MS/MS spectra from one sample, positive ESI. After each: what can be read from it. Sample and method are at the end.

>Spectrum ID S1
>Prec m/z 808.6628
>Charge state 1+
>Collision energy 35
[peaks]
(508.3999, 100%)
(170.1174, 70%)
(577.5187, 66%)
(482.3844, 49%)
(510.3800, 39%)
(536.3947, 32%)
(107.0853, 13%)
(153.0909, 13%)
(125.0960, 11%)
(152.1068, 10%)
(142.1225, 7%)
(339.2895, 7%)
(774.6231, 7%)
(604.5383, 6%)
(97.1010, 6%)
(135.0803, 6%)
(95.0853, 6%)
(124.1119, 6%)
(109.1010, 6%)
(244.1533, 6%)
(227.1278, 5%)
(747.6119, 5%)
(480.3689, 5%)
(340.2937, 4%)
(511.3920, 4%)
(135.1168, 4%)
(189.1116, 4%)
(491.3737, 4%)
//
Tentative composition C48H90NO8+. Eluted at 8.7 min.
Annotated peaks: 95.0853 = C7H11+; 97.1010 = C7H13+; 107.0853 = C8H11+; 109.1010 = C8H13+; 124.1119 = C8H14N+; 125.0960 = C8H13O+; 135.0803 = C9H11O+; 135.1168 = C10H15+; 142.1225 = C8H16NO+; 152.1068 = C9H14NO+; 153.0909 = C9H13O2+; 170.1174 = C9H16NO2+; 189.1116 = C9H17O4+; 227.1278 = C12H19O4+; 244.1533 = C12H22NO4+; 339.2895 = C21H39O3+; 480.3689 = C28H50NO5+; 482.3844 = C28H52NO5+; 491.3737 = C30H51O5+; 508.3999 = C30H54NO5+; 536.3947 = C31H54NO6+; 577.5187 = C37H69O4+; 747.6119 = C46H83O7+ loss of C2H7NO; 774.6231 = C47H84NO7+ loss of CH6O

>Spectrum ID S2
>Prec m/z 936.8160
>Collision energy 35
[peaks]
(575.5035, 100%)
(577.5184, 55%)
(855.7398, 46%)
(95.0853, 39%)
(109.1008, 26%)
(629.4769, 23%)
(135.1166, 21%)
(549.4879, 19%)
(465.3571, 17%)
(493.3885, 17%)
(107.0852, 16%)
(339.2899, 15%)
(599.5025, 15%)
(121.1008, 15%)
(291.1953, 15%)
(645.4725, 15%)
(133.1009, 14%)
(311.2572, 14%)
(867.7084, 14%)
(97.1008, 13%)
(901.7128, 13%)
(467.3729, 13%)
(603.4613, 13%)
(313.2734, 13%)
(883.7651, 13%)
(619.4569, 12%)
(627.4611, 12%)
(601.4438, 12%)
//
By mass alone: 135.1166 C10H15+, 121.1008 C9H13+, 109.1008 C8H13+, 107.0852 C8H11+, 97.1008 C7H13+, 95.0853 C7H11+. The spectrum may be mixed. Eluted at 8.7 min.

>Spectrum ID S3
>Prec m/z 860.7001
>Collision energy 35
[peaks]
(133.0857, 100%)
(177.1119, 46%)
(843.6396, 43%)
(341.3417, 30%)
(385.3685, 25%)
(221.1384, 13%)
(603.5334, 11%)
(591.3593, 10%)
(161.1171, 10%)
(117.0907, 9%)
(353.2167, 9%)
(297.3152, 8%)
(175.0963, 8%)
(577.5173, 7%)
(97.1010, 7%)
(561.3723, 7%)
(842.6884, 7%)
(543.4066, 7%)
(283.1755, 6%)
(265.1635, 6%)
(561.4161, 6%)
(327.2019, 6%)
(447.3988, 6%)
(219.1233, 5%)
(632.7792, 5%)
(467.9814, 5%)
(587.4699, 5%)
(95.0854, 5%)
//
By mass alone: 161.1171 C8H17O3+, 117.0907 C6H13O2+, 97.1010 C7H13+, 95.0854 C7H11+. Eluted at 8.7 min.

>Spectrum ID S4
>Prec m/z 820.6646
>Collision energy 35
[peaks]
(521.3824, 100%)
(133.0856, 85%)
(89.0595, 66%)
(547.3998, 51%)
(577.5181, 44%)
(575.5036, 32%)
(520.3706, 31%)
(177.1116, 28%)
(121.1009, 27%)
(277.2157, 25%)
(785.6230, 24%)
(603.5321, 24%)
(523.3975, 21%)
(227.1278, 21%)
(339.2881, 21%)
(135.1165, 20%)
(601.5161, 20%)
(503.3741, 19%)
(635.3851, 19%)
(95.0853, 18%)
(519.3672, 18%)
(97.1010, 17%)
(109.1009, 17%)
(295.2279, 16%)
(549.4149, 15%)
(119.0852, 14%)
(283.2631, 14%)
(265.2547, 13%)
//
Tentative composition C49H90NO8+. Eluted at 8.7 min.
Annotated peaks: 95.0853 = C7H11+; 97.1010 = C7H13+; 109.1009 = C8H13+; 119.0852 = C9H11+; 121.1009 = C9H13+; 135.1165 = C10H15+; 227.1278 = C12H19O4+; 277.2157 = C18H29O2+; 283.2631 = C18H35O2+; 295.2279 = C21H29N+•; 339.2881 = C21H39O3+; 503.3741 = C31H51O5+; 519.3672 = C31H51O6+; 521.3824 = C31H53O6+; 523.3975 = C31H55O6+; 547.3998 = C33H55O6+; 549.4149 = C33H57O6+; 575.5036 = C37H67O4+; 577.5181 = C37H69O4+; 601.5161 = C39H69O4+; 603.5321 = C39H71O4+

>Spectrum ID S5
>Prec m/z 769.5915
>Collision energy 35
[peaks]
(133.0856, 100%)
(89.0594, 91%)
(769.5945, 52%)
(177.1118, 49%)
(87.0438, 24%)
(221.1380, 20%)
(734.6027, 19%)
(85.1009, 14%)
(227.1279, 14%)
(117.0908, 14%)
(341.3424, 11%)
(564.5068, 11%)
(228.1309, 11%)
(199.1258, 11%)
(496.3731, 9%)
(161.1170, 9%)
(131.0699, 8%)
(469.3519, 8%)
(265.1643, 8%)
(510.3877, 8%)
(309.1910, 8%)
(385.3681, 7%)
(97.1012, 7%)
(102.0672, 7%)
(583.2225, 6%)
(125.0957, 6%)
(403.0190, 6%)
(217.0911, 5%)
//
Tentative composition C46H82NaO7+. This ion alone may not settle the call. The spectrum may be mixed. Eluted at 8.7 min.
Annotated peaks: 85.1009 = C6H13+; 87.0438 = C4H7O2+; 97.1012 = C7H13+; 117.0908 = C6H13O2+; 125.0957 = C8H13O+; 131.0699 = C6H11O3+; 161.1170 = C8H17O3+; 227.1279 = C12H19O4+; 265.1643 = C12H25O6+; 309.1910 = C14H29O7+; 385.3681 = C24H49O3+; 469.3519 = C27H49O6+; 769.5945 = C46H82NaO7+ (precursor)

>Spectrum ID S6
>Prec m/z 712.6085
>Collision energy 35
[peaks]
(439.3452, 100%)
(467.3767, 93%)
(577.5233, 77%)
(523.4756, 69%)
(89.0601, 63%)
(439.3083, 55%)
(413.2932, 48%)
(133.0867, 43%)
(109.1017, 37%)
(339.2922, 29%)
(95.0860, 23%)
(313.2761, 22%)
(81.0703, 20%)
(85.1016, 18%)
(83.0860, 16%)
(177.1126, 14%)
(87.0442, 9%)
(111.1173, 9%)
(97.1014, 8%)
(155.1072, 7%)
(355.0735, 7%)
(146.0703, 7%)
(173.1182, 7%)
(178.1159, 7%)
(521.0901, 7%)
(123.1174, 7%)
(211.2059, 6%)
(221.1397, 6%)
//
The ion is C42H82NO7+. The spectrum may be mixed. Eluted at 8.7 min.

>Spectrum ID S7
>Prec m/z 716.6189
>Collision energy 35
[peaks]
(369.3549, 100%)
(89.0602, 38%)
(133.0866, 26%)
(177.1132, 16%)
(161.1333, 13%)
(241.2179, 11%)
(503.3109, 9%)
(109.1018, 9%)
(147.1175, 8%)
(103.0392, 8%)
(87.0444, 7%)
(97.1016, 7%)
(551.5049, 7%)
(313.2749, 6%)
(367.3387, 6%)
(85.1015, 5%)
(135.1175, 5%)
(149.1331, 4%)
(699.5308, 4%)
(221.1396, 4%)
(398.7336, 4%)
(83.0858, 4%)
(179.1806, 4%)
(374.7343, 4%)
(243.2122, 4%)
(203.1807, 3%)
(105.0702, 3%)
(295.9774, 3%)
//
By mass alone: 103.0392 C4H7O3+, 97.1016 C7H13+, 89.0602 C4H9O2+, 87.0444 C4H7O2+, 85.1015 C6H13+. Eluted at 8.7 min.

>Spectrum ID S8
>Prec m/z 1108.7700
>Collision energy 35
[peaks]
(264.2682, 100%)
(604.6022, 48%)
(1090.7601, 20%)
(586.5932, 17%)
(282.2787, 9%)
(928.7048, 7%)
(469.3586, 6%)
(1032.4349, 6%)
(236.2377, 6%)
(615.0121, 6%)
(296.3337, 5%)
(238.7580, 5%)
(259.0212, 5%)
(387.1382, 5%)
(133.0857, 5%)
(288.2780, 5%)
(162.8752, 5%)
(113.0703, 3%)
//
[M+H]+ of C58H109NO18; a weak lead is CCCCCCCCCCCCCC=CC(O)C(COC1OC(COC2OC(CO)C(OC3OC(CO)C(O)C(O)C3O)C(O)C2O)C(O)C(O)C1O)NC(=O)CCCCCCCCCCCCCCCCCCCCC or something close to it. Class: Sphingolipids. Eluted at 8.7 min.
Ranked candidates for C58H109NO18 [M+H]+: CCCCCCCCCCCCCC=CC(O)C(COC1OC(CO)C(OC2OC(CO)C(OC3OC(CO)C(O)C(O)C3O)C(O)C2O)C(O)C1O)NC(=O)CCCCCCCCCCCCCCCCCCCCC (10%); CCCCCCCCCCCCCC=CC(O)C(COC1OC(COC2OC(CO)C(OC3OC(CO)C(O)C(O)C3O)C(O)C2O)C(O)C(O)C1O)NC(=O)CCCCCCCCCCCCCCCCCCCCC (7%); iGb3Cer d18:1/22:0, CCCCCCCCCCCCCC=CC(O)C(COC1OC(CO)C(OC2OC(CO)C(O)C(OC3OC(CO)C(O)C(O)C3O)C2O)C(O)C1O)NC(=O)CCCCCCCCCCCCCCCCCCCCC (6%); not listed (77%)
Annotated peaks: 236.2377 = C16H30N+; 264.2682 = C18H34N+; 282.2787 = C18H36NO+; 387.1382 = C28H19O2+; 928.7048 = C52H98NO12+; 1090.7601 = C58H108NO17+ loss of H2O

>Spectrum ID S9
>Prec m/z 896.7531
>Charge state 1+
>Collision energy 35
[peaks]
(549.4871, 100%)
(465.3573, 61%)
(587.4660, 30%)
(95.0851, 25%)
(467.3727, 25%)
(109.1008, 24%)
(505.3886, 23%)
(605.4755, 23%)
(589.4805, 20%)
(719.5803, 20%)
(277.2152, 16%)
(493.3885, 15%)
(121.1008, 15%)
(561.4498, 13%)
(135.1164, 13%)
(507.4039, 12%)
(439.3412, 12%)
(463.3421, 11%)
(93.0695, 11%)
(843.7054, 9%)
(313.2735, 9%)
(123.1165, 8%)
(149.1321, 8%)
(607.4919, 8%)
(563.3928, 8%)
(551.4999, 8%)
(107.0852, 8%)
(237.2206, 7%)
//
By mass alone: 149.1321 C11H17+, 135.1164 C10H15+, 123.1165 C9H15+, 121.1008 C9H13+, 109.1008 C8H13+, 107.0852 C8H11+, 95.0851 C7H11+, 93.0695 C7H9+. Eluted at 8.8 min.

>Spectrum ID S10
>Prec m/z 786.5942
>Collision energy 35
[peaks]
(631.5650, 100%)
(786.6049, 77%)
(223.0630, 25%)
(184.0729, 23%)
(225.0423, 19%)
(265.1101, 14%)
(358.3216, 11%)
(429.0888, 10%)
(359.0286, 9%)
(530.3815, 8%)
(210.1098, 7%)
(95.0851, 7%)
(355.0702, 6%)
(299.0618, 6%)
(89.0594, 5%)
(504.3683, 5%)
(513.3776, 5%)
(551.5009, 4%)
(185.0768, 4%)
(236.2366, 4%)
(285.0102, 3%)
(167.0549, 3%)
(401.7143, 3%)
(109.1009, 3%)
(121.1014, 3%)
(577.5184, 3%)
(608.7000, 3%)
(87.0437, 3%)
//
By mass alone: 95.0851 C7H11+, 89.0594 C4H9O2+. Eluted at 8.8 min.

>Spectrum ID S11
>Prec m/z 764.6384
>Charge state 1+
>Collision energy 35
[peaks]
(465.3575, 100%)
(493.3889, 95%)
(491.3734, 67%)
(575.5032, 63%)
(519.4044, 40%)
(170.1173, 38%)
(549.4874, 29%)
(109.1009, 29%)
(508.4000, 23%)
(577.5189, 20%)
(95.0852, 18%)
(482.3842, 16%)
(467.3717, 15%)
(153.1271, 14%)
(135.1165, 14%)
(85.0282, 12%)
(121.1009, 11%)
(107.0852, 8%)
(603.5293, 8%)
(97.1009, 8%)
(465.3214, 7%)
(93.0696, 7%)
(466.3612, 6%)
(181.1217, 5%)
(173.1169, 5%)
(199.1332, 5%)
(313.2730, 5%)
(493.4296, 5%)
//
By mass alone: 173.1169 C9H17O3+, 170.1173 C9H16NO2+, 153.1271 C10H17O+, 135.1165 C10H15+, 121.1009 C9H13+, 109.1009 C8H13+, 107.0852 C8H11+, 97.1009 C7H13+, 95.0852 C7H11+, 93.0696 C7H9+, 85.0282 C4H5O2+. Eluted at 8.8 min.

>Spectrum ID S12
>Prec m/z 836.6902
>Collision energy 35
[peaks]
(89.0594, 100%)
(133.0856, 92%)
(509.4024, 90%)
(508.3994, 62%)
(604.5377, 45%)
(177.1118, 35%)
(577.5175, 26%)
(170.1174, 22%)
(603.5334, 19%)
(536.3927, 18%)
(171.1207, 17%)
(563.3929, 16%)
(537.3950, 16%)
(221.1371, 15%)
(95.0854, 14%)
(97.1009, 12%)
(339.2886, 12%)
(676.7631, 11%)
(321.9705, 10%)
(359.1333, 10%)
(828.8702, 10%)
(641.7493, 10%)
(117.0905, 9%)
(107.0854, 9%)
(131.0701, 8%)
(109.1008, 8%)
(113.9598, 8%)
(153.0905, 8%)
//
By mass alone: 170.1174 C9H16NO2+, 131.0701 C6H11O3+, 117.0905 C6H13O2+, 109.1008 C8H13+, 107.0854 C8H11+, 97.1009 C7H13+, 95.0854 C7H11+, 89.0594 C4H9O2+. The spectrum may be mixed. Eluted at 8.8 min.

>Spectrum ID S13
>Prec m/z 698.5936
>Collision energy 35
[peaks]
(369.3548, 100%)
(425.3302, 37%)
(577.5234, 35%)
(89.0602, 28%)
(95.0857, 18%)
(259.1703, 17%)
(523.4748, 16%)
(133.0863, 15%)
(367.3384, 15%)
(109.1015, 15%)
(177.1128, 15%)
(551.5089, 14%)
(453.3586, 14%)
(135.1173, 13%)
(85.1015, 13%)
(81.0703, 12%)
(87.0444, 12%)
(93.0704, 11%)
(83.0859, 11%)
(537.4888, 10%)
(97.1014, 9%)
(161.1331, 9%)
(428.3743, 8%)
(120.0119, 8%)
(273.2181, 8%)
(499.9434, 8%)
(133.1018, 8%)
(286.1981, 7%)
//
By mass alone: 109.1015 C8H13+, 97.1014 C7H13+, 95.0857 C7H11+, 89.0602 C4H9O2+, 87.0444 C4H7O2+, 85.1015 C6H13+, 83.0859 C6H11+, 81.0703 C6H9+. Eluted at 8.8 min.

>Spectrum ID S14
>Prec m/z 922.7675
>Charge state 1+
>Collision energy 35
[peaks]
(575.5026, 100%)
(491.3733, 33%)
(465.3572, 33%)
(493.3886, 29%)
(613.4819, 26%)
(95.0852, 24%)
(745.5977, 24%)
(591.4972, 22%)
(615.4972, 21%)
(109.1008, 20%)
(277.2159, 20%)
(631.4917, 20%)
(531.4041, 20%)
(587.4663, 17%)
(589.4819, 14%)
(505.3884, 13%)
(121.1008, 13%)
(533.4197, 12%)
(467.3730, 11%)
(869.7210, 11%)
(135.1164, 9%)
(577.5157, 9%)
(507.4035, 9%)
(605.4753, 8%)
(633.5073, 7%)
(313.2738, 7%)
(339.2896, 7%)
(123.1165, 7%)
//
Tentative composition C55H104NO9+. Eluted at 8.8 min.
Annotated peaks: 95.0852 = C7H11+; 109.1008 = C8H13+; 121.1008 = C9H13+; 123.1165 = C9H15+; 135.1164 = C10H15+; 277.2159 = C18H29O2+; 313.2738 = C19H37O3+; 339.2896 = C21H39O3+; 465.3572 = C28H49O5+; 467.3730 = C28H51O5+; 491.3733 = C30H51O5+; 493.3886 = C30H53O5+; 505.3884 = C31H53O5+; 507.4035 = C31H55O5+; 533.4197 = C33H57O5+; 575.5026 = C37H67O4+; 577.5157 = C37H69O4+; 589.4819 = C37H65O5+; 591.4972 = C37H67O5+; 605.4753 = C37H65O6+; 633.5073 = C39H69O6+; 869.7210 = C55H97O7+ loss of 2 H2O + NH3

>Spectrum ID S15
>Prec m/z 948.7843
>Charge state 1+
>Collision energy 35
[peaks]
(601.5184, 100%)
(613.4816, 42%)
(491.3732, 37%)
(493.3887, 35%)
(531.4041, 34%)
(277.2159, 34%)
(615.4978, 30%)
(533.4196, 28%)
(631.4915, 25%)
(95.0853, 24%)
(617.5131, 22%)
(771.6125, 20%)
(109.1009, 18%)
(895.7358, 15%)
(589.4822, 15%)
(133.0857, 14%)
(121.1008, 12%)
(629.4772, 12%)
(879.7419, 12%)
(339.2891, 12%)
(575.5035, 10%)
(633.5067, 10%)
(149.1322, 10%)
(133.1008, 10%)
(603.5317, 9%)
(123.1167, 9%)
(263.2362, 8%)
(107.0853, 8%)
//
Tentative composition C57H106NO9+. Eluted at 8.8 min.
Annotated peaks: 95.0853 = C7H11+; 107.0853 = C8H11+; 109.1009 = C8H13+; 121.1008 = C9H13+; 123.1167 = C9H15+; 149.1322 = C11H17+; 263.2362 = C18H31O+; 277.2159 = C18H29O2+; 339.2891 = C21H39O3+; 491.3732 = C30H51O5+; 493.3887 = C30H53O5+; 531.4041 = C33H55O5+; 533.4196 = C33H57O5+; 575.5035 = C37H67O4+; 589.4822 = C37H65O5+; 601.5184 = C39H69O4+; 603.5317 = C39H71O4+; 615.4978 = C39H67O5+; 617.5131 = C39H69O5+; 631.4915 = C39H67O6+; 633.5067 = C39H69O6+; 895.7358 = C57H99O7+ loss of 2 H2O + NH3

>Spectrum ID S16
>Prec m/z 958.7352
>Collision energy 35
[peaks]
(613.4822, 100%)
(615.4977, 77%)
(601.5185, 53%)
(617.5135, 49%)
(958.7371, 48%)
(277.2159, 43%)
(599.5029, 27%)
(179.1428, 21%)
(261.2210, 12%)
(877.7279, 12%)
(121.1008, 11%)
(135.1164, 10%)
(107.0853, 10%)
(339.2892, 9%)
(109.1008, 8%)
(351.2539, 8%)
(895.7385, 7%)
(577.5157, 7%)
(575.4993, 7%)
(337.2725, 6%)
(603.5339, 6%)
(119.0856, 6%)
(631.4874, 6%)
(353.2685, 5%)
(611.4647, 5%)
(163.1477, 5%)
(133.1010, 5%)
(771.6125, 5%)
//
By mass alone: 163.1477 C12H19+, 135.1164 C10H15+, 121.1008 C9H13+, 119.0856 C9H11+, 109.1008 C8H13+, 107.0853 C8H11+. Eluted at 8.8 min.

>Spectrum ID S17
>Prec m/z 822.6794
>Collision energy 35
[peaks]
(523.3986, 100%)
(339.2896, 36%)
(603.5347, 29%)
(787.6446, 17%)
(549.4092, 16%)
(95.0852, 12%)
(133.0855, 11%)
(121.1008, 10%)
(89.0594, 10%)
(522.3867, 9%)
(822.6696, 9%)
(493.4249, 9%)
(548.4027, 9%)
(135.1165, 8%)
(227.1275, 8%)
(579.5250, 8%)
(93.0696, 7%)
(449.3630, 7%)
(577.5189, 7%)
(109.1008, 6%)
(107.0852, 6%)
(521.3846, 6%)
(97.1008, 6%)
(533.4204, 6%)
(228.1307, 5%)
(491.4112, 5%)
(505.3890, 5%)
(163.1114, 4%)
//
Tentative composition C49H92NO8+. Eluted at 8.8 min.
Annotated peaks: 93.0696 = C7H9+; 95.0852 = C7H11+; 97.1008 = C7H13+; 107.0852 = C8H11+; 109.1008 = C8H13+; 121.1008 = C9H13+; 135.1165 = C10H15+; 163.1114 = C11H15O+; 227.1275 = C12H19O4+; 339.2896 = C21H39O3+; 449.3630 = C28H49O4+; 493.4249 = C31H57O4+; 505.3890 = C31H53O5+; 521.3846 = C31H53O6+; 523.3986 = C31H55O6+; 533.4204 = C33H57O5+; 577.5189 = C37H69O4+; 603.5347 = C39H71O4+; 787.6446 = C49H87O7+ loss of H2O + NH3

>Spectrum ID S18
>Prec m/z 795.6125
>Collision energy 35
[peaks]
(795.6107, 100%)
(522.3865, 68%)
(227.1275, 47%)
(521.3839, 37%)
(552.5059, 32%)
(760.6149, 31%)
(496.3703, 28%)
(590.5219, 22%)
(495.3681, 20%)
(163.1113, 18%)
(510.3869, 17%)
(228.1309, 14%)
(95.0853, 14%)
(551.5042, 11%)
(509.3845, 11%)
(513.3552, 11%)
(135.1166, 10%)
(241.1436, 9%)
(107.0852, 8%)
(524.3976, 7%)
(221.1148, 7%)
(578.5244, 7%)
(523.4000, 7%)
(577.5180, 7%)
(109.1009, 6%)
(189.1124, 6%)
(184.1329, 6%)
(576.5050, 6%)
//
Tentative composition C48H84NaO7+. The spectrum may be mixed. Eluted at 8.8 min.
Annotated peaks: 95.0853 = C7H11+; 107.0852 = C8H11+; 109.1009 = C8H13+; 135.1166 = C10H15+; 163.1113 = C11H15O+; 189.1124 = C9H17O4+; 221.1148 = C11H18NaO3+; 227.1275 = C12H19O4+; 241.1436 = C13H21O4+; 495.3681 = C29H51O6+; 509.3845 = C30H53O6+; 521.3839 = C31H53O6+; 523.4000 = C31H55O6+; 551.5042 = C35H67O4+; 577.5180 = C37H69O4+; 795.6107 = C48H84NaO7+ (precursor)

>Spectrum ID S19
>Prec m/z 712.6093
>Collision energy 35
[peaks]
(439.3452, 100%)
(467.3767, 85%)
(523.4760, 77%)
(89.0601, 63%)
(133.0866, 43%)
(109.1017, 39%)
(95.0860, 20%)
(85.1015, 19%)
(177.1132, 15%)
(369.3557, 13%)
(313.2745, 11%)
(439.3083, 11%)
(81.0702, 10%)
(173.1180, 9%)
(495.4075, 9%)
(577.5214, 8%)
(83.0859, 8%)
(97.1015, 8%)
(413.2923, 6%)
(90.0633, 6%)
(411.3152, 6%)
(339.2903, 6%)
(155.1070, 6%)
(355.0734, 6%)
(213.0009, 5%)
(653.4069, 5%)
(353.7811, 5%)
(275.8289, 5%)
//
The ion is C42H82NO7+. The spectrum may be mixed. Eluted at 8.8 min.

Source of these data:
Mass spectrometer: Obitrap ID-X Tribrid
Method: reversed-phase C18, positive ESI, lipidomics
Run type: pooled QC
Sample metadata: material: Bone
Study: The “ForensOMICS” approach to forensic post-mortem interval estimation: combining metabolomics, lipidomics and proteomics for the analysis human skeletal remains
